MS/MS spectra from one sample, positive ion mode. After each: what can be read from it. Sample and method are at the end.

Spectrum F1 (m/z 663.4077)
1. 123.0404  7
2. 123.0790  4
3. 137.0567  4
4. 181.0835  5 = C8H14NaO3+
5. 197.0761  7
6. 209.0795  4 = C11H13O4+
7. 329.1588  4 = C16H25O7+
8. 607.3437  10 = C31H52NaO10+ (loss of C4H8)
9. 660.4548  5
10. 663.4081  100 = C35H60NaO10+ (precursor)
Annotation: Likely formula C35H60O10 ([M+Na]+, ion C35H60NaO10+). A better scan would help confirm this. Estimated probability 0.72. Retention time: 6.8 min.

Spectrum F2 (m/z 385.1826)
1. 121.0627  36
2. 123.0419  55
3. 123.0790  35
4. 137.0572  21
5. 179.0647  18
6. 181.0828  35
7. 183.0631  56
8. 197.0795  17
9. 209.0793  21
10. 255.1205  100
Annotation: No formula scored well. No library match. Retention time: 6.9 min.

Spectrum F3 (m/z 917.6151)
1. 123.0412  25
2. 259.1673  34 = C17H23O2+
3. 415.1732  76 = C23H27O7+
4. 471.2390  100
5. 472.2365  18 = C34H32O2+•
6. 527.2993  78 = C31H43O7+
7. 528.2985  29
8. 563.2287  19
9. 581.2386  26 = C32H37O10+
10. 731.4217  22
Annotation: Tentative composition C56H85O10+. A better scan would help confirm this. Estimated probability 0.81. Retention time: 7.0 min.

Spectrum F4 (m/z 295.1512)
1. 107.0672  24
2. 123.0408  35
3. 123.0798  30
4. 179.0672  72 = C8H12NaO3+
5. 195.0986  24 = C9H16NaO3+
6. 235.1298  28 = C12H20NaO3+ (loss of C2H4O2)
7. 237.1093  100 = C11H18NaO4+ (loss of C3H6O)
8. 293.1380  34
9. 293.1720  23
10. 295.1513  22 = C14H24NaO5+ (precursor)
Annotation: Tentative composition C14H24NaO5+. A better scan would help confirm this. Estimated probability 0.73. Retention time: 7.0 min.

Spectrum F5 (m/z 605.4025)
1. 179.0697  7 = C10H11O3+
2. 207.0650  9 = C11H11O4+
3. 225.0757  39 = C11H13O5+
4. 326.2217  10
5. 433.2573  13
6. 493.2762  9 = C25H42NaO8+
7. 545.3813  24
8. 602.4389  18
9. 603.4427  16
10. 605.4029  100 = C33H58NaO8+ (precursor)
Annotation: Tentative composition C33H58NaO8+. Estimated probability 0.58. Retention time: 7.1 min.

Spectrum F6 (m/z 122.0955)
1. 77.0378  5 = C6H5+ (loss of C2H7N)
2. 79.0536  12 = C6H7+ (loss of C2H5N)
3. 80.0576  2
4. 95.0482  5
5. 105.0440  7
6. 106.0649  26 = C7H8N+ (loss of CH4)
7. 107.0723  21 = C7H9N+•
8. 108.0733  2
9. 120.0793  11
10. 122.0957  100 = C8H12N+ (precursor)
Annotation: Likely formula C8H11N ([M+H]+, ion C8H12N+). Estimated probability 0.89. Retention time: 7.2 min.
Candidates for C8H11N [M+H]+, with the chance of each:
- 2,4,6-Trimethylpyridine, Cc1cc(C)nc(C)c1: 0.21
- 3,5-Xylidine, Cc1cc(C)cc(N)c1: 0.04
- 2,3-Xylidine, Cc1cccc(N)c1C: 0.03
- 2,4-Dimethylaniline, Cc1ccc(N)c(C)c1: 0.03
- other: 0.69

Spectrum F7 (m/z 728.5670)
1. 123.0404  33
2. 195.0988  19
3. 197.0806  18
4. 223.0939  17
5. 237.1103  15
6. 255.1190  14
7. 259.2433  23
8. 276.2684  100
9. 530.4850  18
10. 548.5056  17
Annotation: Likely formula C41H77NO9 ([M+H]+, ion C41H78NO9+). Retention time: 7.2 min.

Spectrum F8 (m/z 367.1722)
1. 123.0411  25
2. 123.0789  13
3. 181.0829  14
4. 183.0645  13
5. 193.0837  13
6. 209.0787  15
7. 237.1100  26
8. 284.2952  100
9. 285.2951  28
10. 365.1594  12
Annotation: Tentative composition C17H28NaO7+. This spectrum alone may not be enough to confirm it. Retention time: 7.2 min.

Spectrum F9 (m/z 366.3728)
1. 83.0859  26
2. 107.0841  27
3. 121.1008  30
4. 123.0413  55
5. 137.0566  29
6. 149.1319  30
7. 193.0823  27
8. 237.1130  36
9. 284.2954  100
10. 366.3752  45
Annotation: The ion is C24H48NO+. A better scan would help confirm this. Retention time: 7.3 min.

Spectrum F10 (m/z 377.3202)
1. 69.0701  41 = C5H9+
2. 81.0693  40 = C6H9+
3. 109.1006  37 = C8H13+
4. 157.1007  68 = C12H13+
5. 183.1159  37 = C14H15+
6. 211.1468  43 = C16H19+
7. 237.1619  56 = C18H21+
8. 252.1877  100
9. 253.1940  45
10. 377.3204  41 = C28H41+ (precursor)
Annotation: Tentative composition C28H41+. Estimated probability 0.73. Retention time: 7.3 min.
Candidates, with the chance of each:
- CC(C)C(C)C=CC(C)C1CC=C2C3=C(CCC21C)C1(C)CCC(O)CC1=CC3 as [M+H-H2O]+: 0.08
- CC(C)C(C)C=CC(C)C1CCC2C3=CC=C4C=CCCC4(C)C3=CCC21C as [M+H]+: 0.07
- other: 0.85

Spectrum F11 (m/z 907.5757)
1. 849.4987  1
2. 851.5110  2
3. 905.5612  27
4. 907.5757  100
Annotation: Tentative composition C48H84NaO14+. A better scan would help confirm this. Retention time: 7.3 min.

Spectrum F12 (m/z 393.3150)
1. 183.1189  6
2. 197.1301  6
3. 224.1544  6
4. 241.1583  5 = C17H21O+
5. 253.1583  25 = C18H21O+
6. 254.1620  5
7. 267.1713  6
8. 268.1814  100 = C19H24O+•
9. 269.1869  24
10. 393.3164  43 = C28H41O+ (precursor)
Annotation: Likely formula C28H40O ([M+H]+, ion C28H41O+). A better scan would help confirm this. Estimated probability 0.80. Retention time: 7.4 min.
Candidates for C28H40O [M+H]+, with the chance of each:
- ergosta-4,6,8,22-tetraen-3-one, CC(C)C(C)C=CC(C)C1CCC2C3=C(CCC21C)C1(C)CCC(=O)C=C1C=C3: 0.30
- other: 0.70

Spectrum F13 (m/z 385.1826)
1. 97.0648  13 = C6H9O+
2. 123.0408  42
3. 137.0584  19
4. 179.0684  12
5. 183.0614  32 = C7H12NaO4+
6. 195.0957  12
7. 197.0793  12 = C10H13O4+
8. 223.0935  17 = C10H16NaO4+
9. 255.1204  100
10. 256.1237  11
Annotation: Tentative composition C17H30NaO8+. Estimated probability 0.60. Retention time: 7.5 min.

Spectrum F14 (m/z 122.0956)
1. 77.0407  4
2. 79.0539  12 = C6H7+ (loss of C2H5N)
3. 80.0597  4
4. 95.0486  2
5. 105.0439  8
6. 106.0637  25 = C7H8N+ (loss of CH4)
7. 107.0725  20 = C7H9N+•
8. 108.0756  3
9. 120.0799  11
10. 122.0956  100 = C8H12N+ (precursor)
Annotation: Tentative composition C8H12N+. A better scan would help confirm this. Estimated probability 0.73. Retention time: 7.7 min.
Candidates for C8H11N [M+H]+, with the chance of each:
- 2,4,6-Trimethylpyridine, Cc1cc(C)nc(C)c1: 0.24
- 2,3,6-trimethylpyridine, Cc1ccc(C)c(C)n1: 0.03
- other: 0.73

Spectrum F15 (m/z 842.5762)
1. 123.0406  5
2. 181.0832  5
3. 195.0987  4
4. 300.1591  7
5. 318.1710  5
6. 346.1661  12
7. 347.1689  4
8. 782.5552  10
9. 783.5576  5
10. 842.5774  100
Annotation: Precursor loses C2H4O2 to 782.5552. No formula scored well. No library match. Retention time: 7.8 min.

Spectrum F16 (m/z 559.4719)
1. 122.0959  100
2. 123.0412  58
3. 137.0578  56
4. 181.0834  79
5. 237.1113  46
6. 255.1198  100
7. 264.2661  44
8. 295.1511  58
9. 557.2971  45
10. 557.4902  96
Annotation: Tentative composition C36H63O4+. A better scan would help confirm this. Much of the strong signal is not assigned to this ion. Retention time: 7.8 min.

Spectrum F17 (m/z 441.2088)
1. 122.0966  45
2. 123.0403  100
3. 137.0565  54
4. 179.0671  31 = C8H12NaO3+
5. 181.0828  44 = C8H14NaO3+
6. 183.0630  43
7. 237.1118  52 = C13H17O4+
8. 251.1245  44 = C12H20NaO4+
9. 253.1027  31 = C11H18NaO5+
10. 255.1192  53 = C11H20NaO5+
Annotation: Likely formula C20H34O9 ([M+Na]+, ion C20H34NaO9+). A better scan would help confirm this. Estimated probability 0.81. Retention time: 7.8 min.

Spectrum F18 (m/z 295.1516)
1. 123.0402  28
2. 165.0885  13 = C8H14NaO2+
3. 179.0663  49 = C8H12NaO3+
4. 195.0998  20 = C11H15O3+
5. 221.1132  19 = C11H18NaO3+ (loss of C3H6O2)
6. 235.0929  12 = C11H16NaO4+ (loss of C3H8O)
7. 235.1290  17 = C12H20NaO3+ (loss of C2H4O2)
8. 237.1102  100
9. 293.1754  16
10. 295.1516  26 = C14H24NaO5+ (precursor)
Annotation: Likely formula C14H24O5 ([M+Na]+, ion C14H24NaO5+). A better scan would help confirm this. Estimated probability 0.71. Retention time: 8.0 min.

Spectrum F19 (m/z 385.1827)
1. 121.0619  28 = C6H10NaO+
2. 123.0409  41
3. 137.0564  19
4. 164.0776  16
5. 181.0810  17
6. 183.0621  34 = C7H12NaO4+
7. 195.0964  20
8. 197.0773  13 = C8H14NaO4+
9. 255.1194  100 = C11H20NaO5+
10. 295.1510  13 = C14H24NaO5+ (loss of C3H6O3)
Annotation: Tentative composition C17H30NaO8+. Estimated probability 0.60. Retention time: 8.2 min.

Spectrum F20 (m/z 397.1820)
1. 121.0632  53
2. 123.0390  83
3. 137.0576  49
4. 193.0835  50 = C9H14NaO3+
5. 207.0978  46 = C10H16NaO3+
6. 209.0772  100 = C9H14NaO4+
7. 237.1076  58 = C11H18NaO4+
8. 267.1194  47 = C12H20NaO5+
9. 395.1635  39
10. 397.1801  61 = C18H30NaO8+ (precursor)
Annotation: Likely formula C18H30O8 ([M+Na]+, ion C18H30NaO8+). A better scan would help confirm this. Estimated probability 0.84. Retention time: 8.2 min.

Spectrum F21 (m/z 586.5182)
1. 123.0408  5
2. 137.0563  5
3. 209.0767  6
4. 255.1186  5
5. 306.2785  100 = C20H36NO+
6. 307.2814  17
7. 313.1605  5
8. 324.2891  17 = C20H38NO2+
9. 325.2921  4
10. 329.1551  7
Annotation: Likely formula C38H67NO3 ([M+H]+, ion C38H68NO3+). Likely class: Fatty Acyls. A better scan would help confirm this. Estimated probability 0.86. Retention time: 8.2 min.
Candidates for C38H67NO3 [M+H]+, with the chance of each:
- CCCCCC=CCC=CCCCCCCCC(=O)NCCOC(=O)CCCCCCCC=CCC=CCCCCC (in silico): 0.14
- CCCCCC=CCC=CCCCCCCCC(=O)N(CCO)C(=O)CCCCCCCC=CCC=CCCCCC: 0.11
- other: 0.75

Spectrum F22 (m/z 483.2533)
1. 121.0611  39 = C6H10NaO+
2. 122.0948  100
3. 123.0417  87
4. 181.0831  47 = C8H14NaO3+
5. 193.0808  42
6. 209.0789  38 = C11H13O4+
7. 223.0942  47 = C10H16NaO4+
8. 235.1297  39 = C12H20NaO3+
9. 237.1078  62 = C11H18NaO4+
10. 481.2710  35
Annotation: Tentative composition C23H40NaO9+. A better scan would help confirm this. Estimated probability 0.70. Retention time: 8.3 min.

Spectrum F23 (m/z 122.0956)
1. 77.0373  5 = C6H5+ (loss of C2H7N)
2. 79.0536  13 = C6H7+ (loss of C2H5N)
3. 91.0430  2
4. 95.0483  3
5. 105.0435  5
6. 106.0645  25 = C7H8N+ (loss of CH4)
7. 107.0721  21 = C7H9N+•
8. 108.0737  5
9. 120.0795  11
10. 122.0957  100 = C8H12N+ (precursor)
Annotation: Likely formula C8H11N ([M+H]+, ion C8H12N+). Estimated probability 0.89. Retention time: 8.4 min.
Candidates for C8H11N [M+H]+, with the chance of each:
- 2,4,6-Trimethylpyridine, Cc1cc(C)nc(C)c1: 0.21
- 3,5-Xylidine, Cc1cc(C)cc(N)c1: 0.04
- 2,3-Xylidine, Cc1cccc(N)c1C: 0.03
- 2,4-Dimethylaniline, Cc1ccc(N)c(C)c1: 0.03
- other: 0.69

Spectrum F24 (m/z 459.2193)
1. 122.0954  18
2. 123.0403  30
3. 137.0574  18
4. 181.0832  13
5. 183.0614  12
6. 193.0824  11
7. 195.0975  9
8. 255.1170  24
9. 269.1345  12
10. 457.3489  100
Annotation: Probably not a sample metabolite as such: magnesium adduct ion, MgC16H38N3O8Cl+. Estimated probability 0.85. Retention time: 8.4 min.

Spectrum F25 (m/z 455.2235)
1. 122.0967  35
2. 123.0405  100
3. 137.0569  81
4. 165.0526  32
5. 179.0662  33 = C8H12NaO3+
6. 181.0823  47 = C8H14NaO3+
7. 209.0783  63 = C9H14NaO4+
8. 223.0939  72 = C10H16NaO4+
9. 267.1191  31 = C12H20NaO5+
10. 452.4279  34
Annotation: Likely formula C21H36O9 ([M+Na]+, ion C21H36NaO9+). A better scan would help confirm this. Estimated probability 0.73. Retention time: 8.5 min.

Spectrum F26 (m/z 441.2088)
1. 123.0409  100
2. 179.0672  56 = C8H12NaO3+
3. 181.0829  62 = C8H14NaO3+
4. 193.0851  39 = C11H13O3+
5. 195.0992  47 = C9H16NaO3+
6. 209.0766  42 = C9H14NaO4+
7. 223.0910  40
8. 237.1469  39 = C14H21O3+
9. 251.1261  71 = C14H19O4+
10. 255.1208  72 = C13H19O5+
Annotation: Likely formula C20H34O9 ([M+Na]+, ion C20H34NaO9+). A better scan would help confirm this. Estimated probability 0.81. Retention time: 8.5 min.

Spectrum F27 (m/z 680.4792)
1. 439.2000  12 = C26H32O4P+
2. 495.2647  100 = C30H40O4P+
3. 496.2651  27
4. 551.3272  93 = C34H48O4P+
5. 552.3284  30
6. 607.3912  82 = C38H56O4P+ (loss of C4H11N)
7. 608.3909  33
8. 609.3917  9
9. 663.4531  51 = C42H64O4P+ (loss of NH3)
10. 664.4580  20
Annotation: Likely Tris(2,4-di-tert-butylphenyl)phosphate, CC(C)(C)c1ccc(OP(=O)(Oc2ccc(C(C)(C)C)cc2C(C)(C)C)Oc2ccc(C(C)(C)C)cc2C(C)(C)C)c(C(C)(C)C)c1 (C42H63O4P, [M+NH4]+). Likely class: Organic phosphoric acids and derivatives. Estimated probability 0.80. Retention time: 8.6 min.
Candidates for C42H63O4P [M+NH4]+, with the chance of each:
- Tris(2,4-di-tert-butylphenyl)phosphate, CC(C)(C)c1ccc(OP(=O)(Oc2ccc(C(C)(C)C)cc2C(C)(C)C)Oc2ccc(C(C)(C)C)cc2C(C)(C)C)c(C(C)(C)C)c1: 0.80
- other: 0.20

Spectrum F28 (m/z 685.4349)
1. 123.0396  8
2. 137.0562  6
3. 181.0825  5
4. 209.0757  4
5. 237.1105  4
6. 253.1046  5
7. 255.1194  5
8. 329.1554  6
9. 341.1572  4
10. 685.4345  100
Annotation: Tentative composition C42H63NaO4P+. Another ion of the same compound would help confirm this. Retention time: 8.7 min.

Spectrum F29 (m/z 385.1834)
1. 121.0617  28 = C6H10NaO+
2. 123.0418  61
3. 137.0576  32
4. 179.0666  25 = C8H12NaO3+
5. 181.0811  35
6. 183.0636  43 = C9H11O4+
7. 197.0777  30 = C8H14NaO4+
8. 209.0775  23 = C9H14NaO4+
9. 255.1183  100 = C11H20NaO5+
10. 256.1231  18
Annotation: Tentative composition C17H30NaO8+. Estimated probability 0.60. Retention time: 8.7 min.

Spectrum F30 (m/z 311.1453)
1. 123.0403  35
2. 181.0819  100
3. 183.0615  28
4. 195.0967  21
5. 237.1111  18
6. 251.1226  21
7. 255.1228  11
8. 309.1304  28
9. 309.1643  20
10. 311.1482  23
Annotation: Precursor loses C2H4O2 to 251.1226. No formula scored well. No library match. Retention time: 8.9 min.

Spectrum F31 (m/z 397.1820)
1. 123.0403  56
2. 163.0713  33 = C8H12NaO2+
3. 179.1044  42 = C9H16NaO2+
4. 193.0818  31 = C9H14NaO3+
5. 207.0987  36 = C10H16NaO3+
6. 209.0780  100 = C9H14NaO4+
7. 223.0913  36
8. 237.1098  33
9. 267.1223  47 = C14H19O5+
10. 397.1871  40
Annotation: Likely formula C18H30O8 ([M+Na]+, ion C18H30NaO8+). A better scan would help confirm this. Estimated probability 0.84. Retention time: 8.9 min.

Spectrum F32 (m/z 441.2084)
1. 123.0402  100
2. 137.0557  37
3. 181.0826  62 = C8H14NaO3+
4. 183.0628  33 = C7H12NaO4+
5. 193.0835  35 = C9H14NaO3+
6. 197.0771  51 = C8H14NaO4+
7. 235.1303  36 = C12H20NaO3+
8. 237.1082  68 = C11H18NaO4+
9. 251.1244  34 = C12H20NaO4+
10. 255.1191  39 = C11H20NaO5+
Annotation: Likely formula C20H34O9 ([M+Na]+, ion C20H34NaO9+). A better scan would help confirm this. Estimated probability 0.81. Retention time: 9.0 min.

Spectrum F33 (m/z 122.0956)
1. 77.0380  5 = C6H5+ (loss of C2H7N)
2. 79.0540  14 = C6H7+ (loss of C2H5N)
3. 81.0698  4 = C6H9+ (loss of C2H3N)
4. 95.0489  5
5. 105.0436  6
6. 106.0645  31 = C7H8N+ (loss of CH4)
7. 107.0711  18
8. 108.0744  2
9. 120.0800  11
10. 122.0956  100 = C8H12N+ (precursor)
Annotation: Likely formula C8H11N ([M+H]+, ion C8H12N+). Estimated probability 0.89. Retention time: 9.0 min.
Candidates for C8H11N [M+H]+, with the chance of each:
- 2,4,6-Trimethylpyridine, Cc1cc(C)nc(C)c1: 0.21
- 3,5-Xylidine, Cc1cc(C)cc(N)c1: 0.04
- 2,3-Xylidine, Cc1cccc(N)c1C: 0.03
- 2,4-Dimethylaniline, Cc1ccc(N)c(C)c1: 0.03
- other: 0.69

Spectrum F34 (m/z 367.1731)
1. 121.0627  43 = C6H10NaO+
2. 123.0412  63
3. 137.0560  40
4. 179.0694  37 = C10H11O3+
5. 183.0631  37
6. 193.0830  40 = C9H14NaO3+
7. 209.0788  60 = C11H13O4+
8. 223.0933  49 = C10H16NaO4+
9. 237.1099  100
10. 365.1941  65
Annotation: Likely formula C17H28O7 ([M+Na]+, ion C17H28NaO7+). A better scan would help confirm this. Estimated probability 0.77. Retention time: 9.1 min.

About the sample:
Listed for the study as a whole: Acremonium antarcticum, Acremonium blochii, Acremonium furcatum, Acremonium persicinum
MS platform: impact HD
Preparation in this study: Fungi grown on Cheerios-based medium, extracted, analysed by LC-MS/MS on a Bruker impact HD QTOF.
Method: LC-MS/MS, Bruker impact HD
Medium: Cheerios-based medium
Title: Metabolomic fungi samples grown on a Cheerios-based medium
Keywords: Metabolomic, fungi, Microbes, Cheerios
